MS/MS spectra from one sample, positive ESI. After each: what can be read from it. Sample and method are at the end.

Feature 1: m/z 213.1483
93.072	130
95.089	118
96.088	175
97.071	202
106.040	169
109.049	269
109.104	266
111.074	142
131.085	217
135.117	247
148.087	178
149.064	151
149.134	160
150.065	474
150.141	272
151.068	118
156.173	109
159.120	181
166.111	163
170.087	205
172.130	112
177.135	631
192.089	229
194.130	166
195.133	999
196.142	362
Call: Losses from the precursor: CH2O2 + H2O to 149.134. Ion formula C12H21O3+; adduct and structure open. A better scan would help confirm this. Much of the strong signal is not assigned to this ion. It comes off at 5.4 min.

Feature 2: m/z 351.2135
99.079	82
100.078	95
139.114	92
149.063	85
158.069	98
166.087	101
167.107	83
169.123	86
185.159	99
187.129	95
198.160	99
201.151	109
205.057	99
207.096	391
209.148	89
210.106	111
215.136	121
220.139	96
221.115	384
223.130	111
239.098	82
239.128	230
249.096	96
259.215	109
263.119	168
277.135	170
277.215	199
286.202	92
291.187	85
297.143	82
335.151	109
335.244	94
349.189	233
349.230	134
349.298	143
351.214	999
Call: Losses from the precursor: C2H2O3 to 277.215. Ion formula probably C18H32NaO5+. Another ion of the same compound would help confirm this. It comes off at 5.4 min.

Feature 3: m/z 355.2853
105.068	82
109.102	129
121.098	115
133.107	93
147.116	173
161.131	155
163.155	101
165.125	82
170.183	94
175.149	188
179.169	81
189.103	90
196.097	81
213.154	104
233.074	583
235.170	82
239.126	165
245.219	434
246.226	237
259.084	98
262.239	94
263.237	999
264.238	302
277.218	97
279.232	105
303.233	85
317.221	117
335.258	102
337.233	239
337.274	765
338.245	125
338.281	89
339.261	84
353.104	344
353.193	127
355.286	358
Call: Losses from the precursor: H2O to 337.274. Ion formula probably C21H39O4+. It comes off at 5.6 min.

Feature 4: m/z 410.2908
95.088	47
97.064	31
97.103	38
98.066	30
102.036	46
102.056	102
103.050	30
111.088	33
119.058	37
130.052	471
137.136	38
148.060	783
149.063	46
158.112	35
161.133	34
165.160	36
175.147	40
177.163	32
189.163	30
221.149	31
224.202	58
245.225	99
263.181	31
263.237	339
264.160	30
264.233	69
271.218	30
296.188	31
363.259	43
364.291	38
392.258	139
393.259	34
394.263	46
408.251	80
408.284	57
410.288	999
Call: Ion formula probably C23H40NO5+. Likely class: Carboxylic acids and derivatives. It comes off at 5.4 min.

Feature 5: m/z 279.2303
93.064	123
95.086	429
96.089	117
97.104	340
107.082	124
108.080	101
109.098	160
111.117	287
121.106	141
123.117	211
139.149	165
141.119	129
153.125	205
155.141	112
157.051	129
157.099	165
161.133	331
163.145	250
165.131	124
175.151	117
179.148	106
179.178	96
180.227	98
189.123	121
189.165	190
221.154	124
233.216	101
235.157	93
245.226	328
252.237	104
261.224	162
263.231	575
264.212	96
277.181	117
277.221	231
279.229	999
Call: Main product ions: 161.133 C12H17+, 95.086 C7H11+. Ion formula probably C18H31O2+. It comes off at 5.6 min.

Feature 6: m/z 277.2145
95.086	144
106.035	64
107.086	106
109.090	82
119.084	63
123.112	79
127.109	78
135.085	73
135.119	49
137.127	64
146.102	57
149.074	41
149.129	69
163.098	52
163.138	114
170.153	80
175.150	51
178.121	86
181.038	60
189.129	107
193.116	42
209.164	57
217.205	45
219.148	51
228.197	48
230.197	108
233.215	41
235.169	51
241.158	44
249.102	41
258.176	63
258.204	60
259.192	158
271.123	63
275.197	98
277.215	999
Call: Losses from the precursor: C3H6 to 235.169. Ion formula probably C18H29O2+. A better scan would help confirm this. It comes off at 5.5 min.

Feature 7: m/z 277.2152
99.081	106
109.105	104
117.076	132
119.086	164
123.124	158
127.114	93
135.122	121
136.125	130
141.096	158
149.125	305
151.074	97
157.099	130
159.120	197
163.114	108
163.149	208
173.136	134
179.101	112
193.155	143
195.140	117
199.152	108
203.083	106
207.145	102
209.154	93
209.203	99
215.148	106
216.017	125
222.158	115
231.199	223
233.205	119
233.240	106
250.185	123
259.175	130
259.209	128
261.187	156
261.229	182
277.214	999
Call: Losses from the precursor: C5H8 to 209.154. Ion formula probably C18H29O2+. Much of the strong signal is not assigned to this ion. It comes off at 5.4 min.

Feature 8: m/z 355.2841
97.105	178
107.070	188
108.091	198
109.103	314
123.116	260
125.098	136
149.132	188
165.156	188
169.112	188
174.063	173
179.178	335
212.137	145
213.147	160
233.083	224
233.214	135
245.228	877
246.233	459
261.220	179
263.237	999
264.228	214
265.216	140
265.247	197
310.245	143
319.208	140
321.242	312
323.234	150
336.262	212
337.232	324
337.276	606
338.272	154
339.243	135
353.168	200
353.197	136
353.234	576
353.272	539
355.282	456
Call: Losses from the precursor: H2O to 337.276. Likely the lipid MG 18:2 (C21H38O4, [M+H]+). It comes off at 5.6 min.

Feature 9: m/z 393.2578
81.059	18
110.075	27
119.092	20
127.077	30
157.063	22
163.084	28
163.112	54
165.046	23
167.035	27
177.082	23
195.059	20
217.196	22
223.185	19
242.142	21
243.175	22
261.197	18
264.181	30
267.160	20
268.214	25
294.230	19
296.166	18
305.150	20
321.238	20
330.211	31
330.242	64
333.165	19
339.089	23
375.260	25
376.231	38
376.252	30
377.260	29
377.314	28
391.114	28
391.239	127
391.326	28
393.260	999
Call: Losses from the precursor: NH3 to 376.231. Tentative formulas, best first: C22H37N2O2S+ (score 0.10, explains 64%). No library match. It comes off at 5.6 min.

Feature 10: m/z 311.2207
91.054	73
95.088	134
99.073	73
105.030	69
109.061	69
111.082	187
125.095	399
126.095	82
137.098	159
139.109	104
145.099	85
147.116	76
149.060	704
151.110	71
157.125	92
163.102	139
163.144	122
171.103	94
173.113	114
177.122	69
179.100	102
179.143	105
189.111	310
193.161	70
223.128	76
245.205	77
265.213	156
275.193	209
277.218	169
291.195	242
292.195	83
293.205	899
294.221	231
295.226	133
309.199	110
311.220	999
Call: Ion formula probably C18H31O4+. It comes off at 5.4 min.

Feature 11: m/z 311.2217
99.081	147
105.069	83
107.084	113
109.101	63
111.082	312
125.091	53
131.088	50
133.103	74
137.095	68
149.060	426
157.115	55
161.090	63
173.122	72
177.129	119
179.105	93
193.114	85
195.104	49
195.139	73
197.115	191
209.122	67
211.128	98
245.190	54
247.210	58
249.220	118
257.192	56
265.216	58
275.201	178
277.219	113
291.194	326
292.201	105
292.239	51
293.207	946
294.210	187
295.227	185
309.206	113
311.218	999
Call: Losses from the precursor: 2 H2O to 275.201. Ion formula probably C18H31O4+. It comes off at 5.4 min.

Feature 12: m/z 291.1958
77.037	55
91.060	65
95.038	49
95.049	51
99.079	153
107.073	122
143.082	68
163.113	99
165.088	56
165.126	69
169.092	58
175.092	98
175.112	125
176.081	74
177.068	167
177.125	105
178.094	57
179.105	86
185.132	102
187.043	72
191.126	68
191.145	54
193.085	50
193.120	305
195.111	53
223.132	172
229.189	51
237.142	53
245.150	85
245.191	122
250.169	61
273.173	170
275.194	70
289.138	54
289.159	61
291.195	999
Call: Losses from the precursor: CH2O2 to 245.191, C5H8 to 223.132. Ion formula probably C18H27O3+. It comes off at 5.4 min.

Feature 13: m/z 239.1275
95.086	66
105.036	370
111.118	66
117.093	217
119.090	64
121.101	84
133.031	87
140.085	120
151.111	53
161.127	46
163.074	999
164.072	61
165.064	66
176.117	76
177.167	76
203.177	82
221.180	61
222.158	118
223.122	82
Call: Ion C13H19O4+, likely [M+H]+ of C13H18O4; structure open. Likely class: Benzene and substituted derivatives. A better scan would help confirm this. It comes off at 5.3 min.

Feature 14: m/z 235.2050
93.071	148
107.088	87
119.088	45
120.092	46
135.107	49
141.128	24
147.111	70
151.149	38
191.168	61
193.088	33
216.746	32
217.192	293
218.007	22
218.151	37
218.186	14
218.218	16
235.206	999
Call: Ion formula probably C16H27O+. A better scan would help confirm this. It comes off at 5.5 min.

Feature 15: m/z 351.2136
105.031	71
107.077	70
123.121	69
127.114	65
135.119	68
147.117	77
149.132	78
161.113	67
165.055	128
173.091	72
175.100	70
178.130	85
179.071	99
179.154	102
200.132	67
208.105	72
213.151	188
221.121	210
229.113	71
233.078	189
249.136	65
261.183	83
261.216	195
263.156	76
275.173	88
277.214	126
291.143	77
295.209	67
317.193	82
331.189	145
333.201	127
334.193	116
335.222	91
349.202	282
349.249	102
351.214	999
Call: Losses from the precursor: H2O to 333.201, C2H2O3 to 277.214. Ion formula probably C18H32NaO5+. Another ion of the same compound would help confirm this. It comes off at 5.5 min.

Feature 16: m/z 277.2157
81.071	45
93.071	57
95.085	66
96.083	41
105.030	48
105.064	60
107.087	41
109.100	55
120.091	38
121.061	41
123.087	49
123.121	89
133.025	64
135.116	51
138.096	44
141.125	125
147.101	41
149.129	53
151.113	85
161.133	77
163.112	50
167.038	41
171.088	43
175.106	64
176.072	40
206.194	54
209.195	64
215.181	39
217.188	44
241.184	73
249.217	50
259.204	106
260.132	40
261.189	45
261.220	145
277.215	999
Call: Losses from the precursor: H2O to 259.204. Ion formula C18H29O2+; adduct and structure open. It comes off at 5.3 min.

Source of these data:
Source given for the study: environmental samples
Mass spectrometer: maXis
Method: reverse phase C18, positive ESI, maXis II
Setting: semi-arid steppe facility
Treatment: cadaver decomposition
Material: soil swab near human cadaver
Title: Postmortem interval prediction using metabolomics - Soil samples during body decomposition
